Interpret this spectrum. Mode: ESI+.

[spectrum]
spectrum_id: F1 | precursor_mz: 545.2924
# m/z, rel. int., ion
110.0683, 65, C3H9N3Na+
129.0995, 92, 
130.0641, 32, C9H8N+
136.0687, 28, 
141.1015, 26, C7H13N2O+
159.0881, 80, C8H12N2Na+
164.1128, 27, 
166.0561, 56, 
170.0566, 40, C9H9NNaO+
186.1196, 44, C6H17N3NaO2+
187.0938, 27, 
199.1021, 32, C4H15N4O5+
199.1777, 28, 
201.1171, 39, 
209.1368, 51, 
220.1037, 60, C9H15N3NaO2+
225.1143, 24, C15H15NO+•
237.1283, 100, 
240.1244, 26, C15H16N2O+•
256.1599, 26, 
280.1600, 24, 
343.1826, 37, 
350.2092, 30, 
355.1674, 37, 
356.1355, 34, 
451.2478, 32, C20H36N4NaO6+ (C6H6O lost)
493.9891, 24, 
516.2986, 32, 
-> Ion formula probably C26H42N4NaO7+. This spectrum alone may not be enough to confirm it. Observed at 4.9 min.

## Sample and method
Organism or sample type: Homo sapiens
Acquired on: maXis
Run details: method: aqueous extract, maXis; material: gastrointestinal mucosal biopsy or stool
Title: Human dataset
